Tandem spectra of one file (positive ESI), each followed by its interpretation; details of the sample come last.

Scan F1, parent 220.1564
1) (97.0767 | 240) "C5H9N2+"
2) (109.0766 | 276) "C6H9N2+"
3) (110.0720 | 219) "C5H8N3+"
4) (111.0922 | 290) "C6H11N2+"
5) (112.0876 | 263) "C5H10N3+"
6) (136.0872 | 314) "C7H10N3+ (loss of C4H8N2)"
7) (137.0823 | 639) "C6H9N4+ (loss of C5H9N)"
8) (138.1028 | 213) "C7H12N3+ (loss of C4H6N2)"
9) (162.1024 | 392) "C9H12N3+ (loss of C2H6N2)"
10) (177.1135 | 343)
11) (179.0928 | 999)
12) (179.1280 | 240)
13) (203.1295 | 401) "C11H15N4+ (loss of NH3)"
14) (220.1562 | 937) "precursor"
Interpretation: Best ion formula, uncertain: C11H18N5+. (p = 0.52). Retention time: 669 s.

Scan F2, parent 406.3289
1) (101.0676 | 40)
2) (104.1042 | 42)
3) (130.0638 | 35)
4) (188.8411 | 40)
5) (206.1529 | 40) "C11H21NNaO+"
6) (236.8607 | 38)
7) (240.8950 | 40)
8) (329.0178 | 86)
9) (360.2819 | 64)
10) (360.3240 | 931) "C22H43NNaO+ (loss of CH2O2)"
11) (360.3685 | 45)
12) (406.3294 | 999) "precursor"
Interpretation: Best ion formula, uncertain: C23H45NNaO3+. This scan alone may not settle the call. (p = 0.80). Retention time: 693 s.
Possible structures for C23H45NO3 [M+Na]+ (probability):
0.20 Serinolamide A, CCCCCCCCCCCCCC=CCCC(=O)N(C)C(CO)COC
0.04 11-(dodecanoylamino)undecanoic acid, CCCCCCCCCCCC(=O)NCCCCCCCCCCC(=O)O
0.76 none of these

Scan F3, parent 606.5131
1) (81.0706 | 804) "C6H9+"
2) (83.0863 | 324) "C6H11+"
3) (93.0706 | 243) "C7H9+"
4) (95.0861 | 999) "C7H11+"
5) (97.1018 | 420) "C7H13+"
6) (107.0861 | 375) "C8H11+"
7) (109.1017 | 534) "C8H13+"
8) (119.0857 | 253) "C9H11+"
9) (121.1015 | 371) "C9H13+"
10) (123.1171 | 312) "C9H15+"
11) (135.1171 | 268) "C10H15+"
12) (557.4971 | 352)
13) (571.4708 | 557)
14) (589.5218 | 437)
Interpretation: Best ion formula, uncertain: C37H68NO5+. (p = 0.71). Retention time: 684 s.

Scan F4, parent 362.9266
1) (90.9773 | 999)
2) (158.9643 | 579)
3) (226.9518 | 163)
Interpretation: Likely salt cluster ion: C5H5O10Na6+. (p = 0.94). Retention time: 686 s.

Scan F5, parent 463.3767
1) (81.0706 | 225) "C6H9+"
2) (83.0863 | 198) "C6H11+"
3) (85.1019 | 175) "C6H13+"
4) (95.0863 | 216) "C7H11+"
5) (125.0601 | 190) "C7H9O2+"
6) (127.0757 | 629) "C7H11O2+"
7) (139.0756 | 999) "C8H11O2+"
8) (165.0912 | 171) "C10H13O2+"
9) (177.0912 | 269) "C11H13O2+"
10) (319.2998 | 186) "C22H39O+"
11) (347.3309 | 229) "C24H43O+"
12) (417.3731 | 330) "C28H49O2+ (loss of CH2O2)"
13) (445.3679 | 972) "C29H49O3+ (loss of H2O)"
14) (463.3789 | 979) "precursor"
Interpretation: Likely formula C29H50O4 ([M+H]+, ion C29H51O4+). (p = 0.88). Retention time: 662 s.
Possible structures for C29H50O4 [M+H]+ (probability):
0.15 Alpha-Tocospiro A, CC(=O)C1(O)C(C)=C(C)C(=O)C12CCC(C)(CCCC(C)CCCC(C)CCCC(C)C)O2
0.09 CC(=O)C12OC(C)(CCCC(C)CCCC(C)CCCC(C)C)CCC1(O)C(=O)C(C)=C2C
0.05 CC1=C(CCC(C)(O)CCCC(C)CCCC(C)CCCC(C)C)C(=O)C2(C)OC2(C)C1=O
0.04 CC1=C(C)C(=O)C2(C)OC(C)(CCCC(C)CCCC(C)CCCC(C)C)CCC2(O)C1=O
0.04 CC1=C(C)C(=O)C2(CCC(C)(O)CCCC(C)CCCC(C)CCCC(C)C)OC2(C)C1=O
0.63 none of these

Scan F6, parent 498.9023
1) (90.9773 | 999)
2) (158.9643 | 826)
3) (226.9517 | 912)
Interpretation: Likely salt cluster ion: C7H3O10F6Na6+. (p = 0.96). Retention time: 672 s.

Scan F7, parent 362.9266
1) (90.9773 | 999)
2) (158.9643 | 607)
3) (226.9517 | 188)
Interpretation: Likely inorganic or metal-containing ion. (p = 0.80). Retention time: 692 s.

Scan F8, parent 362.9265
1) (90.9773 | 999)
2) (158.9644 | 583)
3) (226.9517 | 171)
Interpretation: Likely salt cluster ion: C5H5O10Na6+. (p = 0.94). Retention time: 698 s.

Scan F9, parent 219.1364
1) (95.0610 | 156) "C5H7N2+"
2) (109.0766 | 181) "C6H9N2+"
3) (110.0718 | 465) "C5H8N3+"
4) (112.0873 | 287) "C5H10N3+"
5) (135.0669 | 133) "C6H7N4+ (loss of C4H8N2)"
6) (136.0872 | 530) "C7H10N3+ (loss of C3H5N3)"
7) (137.0823 | 438) "C6H9N4+ (loss of C4H6N2)"
8) (151.0982 | 234) "C7H11N4+ (loss of C3H4N2)"
9) (161.0820 | 337) "C8H9N4+ (loss of C2H6N2)"
10) (176.0932 | 149) "C8H10N5+ (loss of C2H5N)"
11) (177.1138 | 434)
12) (178.1086 | 790) "C8H12N5+ (loss of C2H3N)"
13) (202.1093 | 370) "C10H12N5+ (loss of NH3)"
14) (219.1360 | 999) "precursor"
Interpretation: Best ion formula, uncertain: C10H15N6+. (p = 0.74). Retention time: 666 s.

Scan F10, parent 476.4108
1) (85.1018 | 66) "C6H13+"
2) (151.0759 | 163) "C9H11O2+"
3) (165.0546 | 75) "C9H9O3+"
4) (165.0917 | 59) "C10H13O2+"
5) (167.0705 | 924) "C9H11O3+"
6) (177.0916 | 90) "C11H13O2+"
7) (181.0862 | 62) "C10H13O3+"
8) (189.0916 | 74) "C12H13O2+"
9) (193.0865 | 123) "C11H13O3+"
10) (203.1069 | 64) "C13H15O2+"
11) (207.1016 | 153) "C12H15O3+"
12) (221.1171 | 107) "C13H17O3+"
13) (413.3404 | 59)
14) (431.3525 | 999) "C28H47O3+ (loss of C2H7N)"
Interpretation: Best ion formula, uncertain: C30H54NO3+. The call may need more than this one scan. (p = 0.65). Retention time: 699 s.

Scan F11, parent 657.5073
1) (97.1025 | 10) "C7H13+"
2) (104.0573 | 8)
3) (164.0830 | 10)
4) (235.1302 | 102) "C12H20NaO3+"
5) (445.3648 | 112)
6) (485.3961 | 36)
7) (517.3885 | 63)
8) (557.4202 | 56) "C33H58NaO5+"
9) (657.5076 | 999) "precursor"
Interpretation: Best ion formula, uncertain: C39H70NaO6+. This ion alone may not settle the call. (p = 0.54). Retention time: 685 s.

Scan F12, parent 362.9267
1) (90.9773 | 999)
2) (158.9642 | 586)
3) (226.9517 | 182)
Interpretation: Likely inorganic or metal-containing ion. (p = 0.80). Retention time: 681 s.

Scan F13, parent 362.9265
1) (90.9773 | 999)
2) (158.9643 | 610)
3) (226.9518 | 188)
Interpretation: Likely inorganic or metal-containing ion. (p = 0.80). Retention time: 676 s.

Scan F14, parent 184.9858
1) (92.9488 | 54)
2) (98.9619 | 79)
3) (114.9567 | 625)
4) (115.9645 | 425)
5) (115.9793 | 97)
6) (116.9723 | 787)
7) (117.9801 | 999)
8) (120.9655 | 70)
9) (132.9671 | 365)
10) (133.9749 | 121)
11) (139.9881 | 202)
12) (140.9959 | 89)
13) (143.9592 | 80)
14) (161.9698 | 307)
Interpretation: Likely inorganic or metal-containing ion. (p = 0.80). Retention time: 661 s.

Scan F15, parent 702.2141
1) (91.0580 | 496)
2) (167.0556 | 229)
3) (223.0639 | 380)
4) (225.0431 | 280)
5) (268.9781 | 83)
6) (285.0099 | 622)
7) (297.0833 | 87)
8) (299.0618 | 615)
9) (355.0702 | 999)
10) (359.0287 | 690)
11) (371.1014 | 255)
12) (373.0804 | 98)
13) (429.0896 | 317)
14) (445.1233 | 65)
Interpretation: Likely siloxane background ion. (p = 0.95). Retention time: 661 s.

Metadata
Sample origin: Mus musculus
Mass spectrometer: Q Exactive
Study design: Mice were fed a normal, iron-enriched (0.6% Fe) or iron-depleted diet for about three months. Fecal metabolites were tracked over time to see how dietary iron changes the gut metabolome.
Health: healthy
Method: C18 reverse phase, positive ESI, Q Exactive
Extract: methanol-water (4:1)
Treatment: normal chow diet (control)
Material: feces
Time: day 82
Dataset: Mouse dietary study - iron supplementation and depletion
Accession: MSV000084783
